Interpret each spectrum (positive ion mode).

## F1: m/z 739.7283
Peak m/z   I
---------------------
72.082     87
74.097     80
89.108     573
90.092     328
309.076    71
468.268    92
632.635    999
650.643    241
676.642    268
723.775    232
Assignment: By mass alone: 90.092 C4H12NO+, 89.108 C4H13N2+, 74.097 C4H12N+, 72.082 C4H10N+. Formula candidates: C46H95N2O4+ (40% of fragment height). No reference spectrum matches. Retention 21.2 min.

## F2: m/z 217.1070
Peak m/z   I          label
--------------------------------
89.060     76         C4H9O2+
101.060    21
111.044    192        C6H7O2+
129.055    76         C6H9O3+
147.066    16
155.070    413        C8H11O3+
173.081    791        C8H13O4+
199.097    63         C10H15O4+
217.107    999        precursor
Assignment: Tentatively Lactone G (AA-DEG), O=C1CCCCC(=O)OCCOCCO1 or a related isomer (C10H16O5, [M+H]+). Retention 21.5 min.
Chance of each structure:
  Lactone G (AA-DEG), O=C1CCCCC(=O)OCCOCCO1 as [M+H]+ (0.32)
  bis(2-hydroxyethyl) hexanedioate, O=C(CCCCC(=O)OCCO)OCCO as [M+H-H2O]+ (0.07)
  6-[2-(2-hydroxyethoxy)ethoxy]-6-oxohexanoic acid, O=C(O)CCCCC(=O)OCCOCCO as [M+H-H2O]+ (0.06)
  not listed (0.55)

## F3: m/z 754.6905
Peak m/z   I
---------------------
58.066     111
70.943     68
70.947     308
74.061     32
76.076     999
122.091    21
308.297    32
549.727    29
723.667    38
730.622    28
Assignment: By mass alone: 76.076 C3H10NO+, 58.066 C3H8N+. No formula scored well. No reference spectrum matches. Retention 21.5 min.

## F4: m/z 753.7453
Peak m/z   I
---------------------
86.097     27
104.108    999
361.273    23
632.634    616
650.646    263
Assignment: By mass alone: 104.108 C5H14NO+. Formula candidates: C47H97N2O4+ (60% of fragment height). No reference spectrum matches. Retention 21.1 min.

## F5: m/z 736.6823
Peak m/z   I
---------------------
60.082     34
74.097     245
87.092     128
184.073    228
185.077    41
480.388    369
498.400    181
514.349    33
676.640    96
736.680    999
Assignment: By mass alone: 87.092 C4H11N2+, 74.097 C4H12N+, 60.082 C3H10N+. No formula scored well. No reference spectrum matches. Retention 21.2 min.

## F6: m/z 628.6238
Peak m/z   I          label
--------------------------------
70.972     43
70.976     339
313.275    147        C19H37O3+
341.305    397        C21H41O3+
369.334    263
371.102    107
411.349    41
467.411    38
593.588    999        C39H77O3+
611.598    355        C39H79O4+
Assignment: Ion C39H82NO4+, likely [M+NH4]+ of C39H78O4; structure open. Likely class: Glycerolipids. This scan alone may not settle the call. Retention 21.5 min.

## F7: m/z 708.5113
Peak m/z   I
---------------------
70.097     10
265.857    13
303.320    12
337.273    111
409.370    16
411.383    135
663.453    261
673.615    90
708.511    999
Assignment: Precursor loses C2H7N to 663.453. Formula candidates: C37H76NO7P2+ (74% of fragment height). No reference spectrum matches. Retention 21.3 min.

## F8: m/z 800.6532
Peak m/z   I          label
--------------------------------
116.107    37         C6H14NO+
339.289    36         C21H39O3+
390.277    139
392.293    146
409.368    99         C26H49O3+
411.384    78         C26H51O3+
462.371    50         C25H53NO4P+
659.635    156        C44H83O3+
782.649    52         C46H89NO6P+
800.654    999        precursor
Assignment: Tentative composition C46H91NO7P+. Retention 21.1 min.

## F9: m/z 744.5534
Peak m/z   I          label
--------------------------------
280.265    61         C18H34NO+
282.280    345        C18H36NO+
308.295    999        C20H38NO+
339.290    896        C21H39O3+
365.306    252        C23H41O3+
367.320    37
423.384    164        C27H51O3+
429.089    57
603.535    115        C39H71O4+
727.620    33
Assignment: A weak lead: PE 36:2, C41H78NO8P, [M+H]+. Retention 21.0 min.

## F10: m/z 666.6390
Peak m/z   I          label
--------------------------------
340.294    139
367.320    131        C23H43O3+
381.336    700        C24H45O3+
383.349    85
384.356    242
439.830    78
551.499    129
631.602    999        C42H79O3+
648.605    348
649.615    500        C42H81O4+
Assignment: Tentative composition C42H84NO4+. Retention 21.2 min.

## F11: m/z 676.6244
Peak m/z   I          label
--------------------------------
240.269    30
268.300    179        C18H38N+
365.306    29
391.321    999        C25H43O3+
393.337    128        C25H45O3+
395.353    93         C25H47O3+
419.352    121        C27H47O3+
640.640    29
658.651    636
659.598    130        C43H79O4+
Assignment: Tentative composition C43H82NO4+. Retention 21.1 min.

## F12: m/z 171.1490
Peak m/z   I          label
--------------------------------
70.066     101        C4H8N+
89.072     359        C3H9N2O+
95.086     72         C7H11+
100.113    71         C6H14N+
113.108    699        C6H13N2+
127.123    76         C7H15N2+
128.108    132        C7H14NO+
153.102    72
154.135    275
171.149    999        precursor
Assignment: Ion C9H19N2O+, likely [M+H]+ of C9H18N2O; structure open. Retention 21.3 min.

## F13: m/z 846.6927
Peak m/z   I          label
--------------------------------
70.993     8
70.997     30
184.074    106        C5H15NO4P+
661.613    144        C43H81O4+
846.697    999        precursor
Assignment: Ion C48H97NO8P+, likely [M+H]+ of C48H96NO8P; structure open. Likely class: Glycerophospholipids. Retention 21.4 min.

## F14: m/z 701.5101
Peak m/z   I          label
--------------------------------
71.081     98
197.082    34
282.279    151
283.283    131
419.257    36
603.535    999        C39H71O4+
Assignment: Tentative composition C39H74O8P+. This ion alone may not settle the call. Retention 21.3 min.

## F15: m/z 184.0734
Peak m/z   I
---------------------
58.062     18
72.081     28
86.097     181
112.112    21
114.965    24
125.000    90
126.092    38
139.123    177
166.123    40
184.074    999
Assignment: The ion is C5H15NO4P+. Retention 21.1 min.

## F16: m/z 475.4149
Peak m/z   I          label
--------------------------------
107.050    353        C7H7O+
133.874    61
149.060    999        C9H9O2+
167.070    497        C9H11O3+
265.160    62
339.222    72
374.833    62
419.353    653        C27H47O3+
449.651    69
Assignment: Tentatively octadecyl 3-(3-tert-butyl-4-hydroxyphenyl)propanoate, CCCCCCCCCCCCCCCCCCOC(=O)CCc1ccc(O)c(C(C)(C)C)c1 or a related isomer (C31H54O3, [M+H]+). Likely class: Fatty Acyls. Retention 21.5 min.
Chance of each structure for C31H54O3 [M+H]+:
  octadecyl 3-(3-tert-butyl-4-hydroxyphenyl)propanoate, CCCCCCCCCCCCCCCCCCOC(=O)CCc1ccc(O)c(C(C)(C)C)c1 (0.34)
  tetradecyl 3-(3,5-ditert-butyl-4-hydroxyphenyl)propanoate, CCCCCCCCCCCCCCOC(=O)CCc1cc(C(C)(C)C)c(O)c(C(C)(C)C)c1 (0.06)
  octadecan-2-yl 3-(3-tert-butyl-4-hydroxyphenyl)propanoate, CCCCCCCCCCCCCCCCC(C)OC(=O)CCc1ccc(O)c(C(C)(C)C)c1 (0.04)
  octadecyl 3-(2-tert-butyl-4-hydroxyphenyl)propanoate, CCCCCCCCCCCCCCCCCCOC(=O)CCc1ccc(O)cc1C(C)(C)C (0.04)
  not listed (0.52)

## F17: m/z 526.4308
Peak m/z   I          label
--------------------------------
52.013     18
189.926    17
231.840    20
327.200    227        C14H31O8+
351.925    26
413.426    23
488.585    20
509.408    124        C27H57O8+
526.433    999        precursor
Assignment: Ion C27H60NO8+, likely [M+NH4]+ of C27H56O8; structure open. Likely class: Organooxygen compounds. This scan alone may not settle the call. Retention 21.0 min.

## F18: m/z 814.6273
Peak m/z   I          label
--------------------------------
184.074    999        C5H15NO4P+
197.081    109        C10H13O4+
280.926    31
629.550    524        C41H73O4+
634.615    43         C41H80NO3+
652.661    96         C42H86NO3+
673.649    122        C45H85O3+
723.634    50
796.670    139
797.633    34
Assignment: A weak lead: PC 38:2, C46H89NO8P, [M]+. Retention 21.1 min.

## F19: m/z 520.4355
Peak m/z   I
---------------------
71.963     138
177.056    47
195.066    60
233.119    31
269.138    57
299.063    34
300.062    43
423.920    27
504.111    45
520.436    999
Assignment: The ion is C32H58NO4+. This scan alone may not settle the call. Retention 21.2 min.

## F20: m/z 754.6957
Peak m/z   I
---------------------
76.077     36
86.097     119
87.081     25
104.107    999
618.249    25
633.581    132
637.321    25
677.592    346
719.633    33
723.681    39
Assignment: By mass alone: 104.107 C5H14NO+, 86.097 C5H12N+. No formula scored well. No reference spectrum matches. Retention 21.0 min.

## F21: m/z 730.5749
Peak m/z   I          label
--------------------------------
184.073    421        C5H15NO4P+
269.228    145        C20H29+
287.237    357        C20H31O+
296.296    44         C19H38NO+
361.274    234        C23H37O3+
411.384    999        C26H51O3+
591.567    57
697.614    67
715.622    275
723.643    51
Assignment: Tentative composition C41H81NO7P+. Retention 21.2 min.

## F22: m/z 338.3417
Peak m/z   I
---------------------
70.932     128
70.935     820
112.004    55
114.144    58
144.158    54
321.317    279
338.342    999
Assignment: Tentative composition C22H44NO+. Retention 21.4 min.

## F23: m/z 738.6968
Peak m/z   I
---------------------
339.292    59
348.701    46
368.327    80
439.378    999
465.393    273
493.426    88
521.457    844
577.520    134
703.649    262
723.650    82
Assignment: Tentative composition C46H92NO5+. Retention 21.7 min.

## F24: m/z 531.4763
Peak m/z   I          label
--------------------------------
74.883     24
149.060    238        C9H9O2+
167.071    199        C9H11O3+
188.214    24
354.169    32
360.832    30
419.352    999        C27H47O3+
475.415    518        C31H55O3+
Assignment: Likely Irganox 1076, CCCCCCCCCCCCCCCCCCOC(=O)CCc1cc(C(C)(C)C)c(O)c(C(C)(C)C)c1 or a close isomer (C35H62O3, [M+H]+). Likely class: Fatty Acyls. Retention 21.2 min.
Chance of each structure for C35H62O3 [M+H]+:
  Irganox 1076, CCCCCCCCCCCCCCCCCCOC(=O)CCc1cc(C(C)(C)C)c(O)c(C(C)(C)C)c1 (0.47)
  not listed (0.53)

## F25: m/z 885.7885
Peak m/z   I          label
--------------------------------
70.953     123
184.074    50         C12H10NO+
660.666    209        C44H86NO2+
678.678    199        C44H88NO3+
697.699    39
722.706    48         C46H92NO4+
723.704    403
822.719    999        C50H96NO7+
823.728    35
840.730    759        C50H98NO8+
Assignment: A weak lead: HexCer 46:1;O2, C52H101NO8, [M+NH4]+. Retention 21.0 min.

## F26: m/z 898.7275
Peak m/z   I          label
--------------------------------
69.071     21
86.097     155        C5H12N+
104.108    999        C5H14NO+
184.073    34
197.081    71         C10H13O4+
898.727    519        precursor
Assignment: Ion C52H101NO8P+, likely [M+H]+ of C52H100NO8P; structure open. Likely class: Glycerophospholipids. Retention 21.4 min.

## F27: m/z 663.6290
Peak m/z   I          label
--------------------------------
321.315    23
367.321    105        C23H43O3+
395.352    999        C25H47O3+
607.390    80
645.619    950        C43H81O3+
663.625    423        precursor
Assignment: Tentative composition C43H83O4+. Likely class: Glycerolipids. Retention 21.4 min.

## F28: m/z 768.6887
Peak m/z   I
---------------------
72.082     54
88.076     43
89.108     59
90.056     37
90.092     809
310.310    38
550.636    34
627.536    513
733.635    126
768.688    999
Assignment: By mass alone: 90.092 C4H12NO+, 89.108 C4H13N2+, 88.076 C4H10NO+, 72.082 C4H10N+. No formula scored well. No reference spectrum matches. Retention 21.5 min.

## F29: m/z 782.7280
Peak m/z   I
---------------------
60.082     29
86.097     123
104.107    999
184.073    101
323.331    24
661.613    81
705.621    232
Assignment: By mass alone: 104.107 C5H14NO+, 86.097 C5H12N+. No formula scored well. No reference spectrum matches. Retention 21.5 min.

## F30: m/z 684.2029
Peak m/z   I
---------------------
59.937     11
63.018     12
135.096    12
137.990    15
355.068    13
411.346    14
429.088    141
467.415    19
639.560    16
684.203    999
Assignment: Likely siloxane background ion. This scan alone may not settle the call. Retention 21.6 min.

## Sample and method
Organism: Mus musculus
MS platform: Q Exactive
Material: whole brain
Extract: chloroform lipid extract, 3x diluted
Genotype: wild type
Title: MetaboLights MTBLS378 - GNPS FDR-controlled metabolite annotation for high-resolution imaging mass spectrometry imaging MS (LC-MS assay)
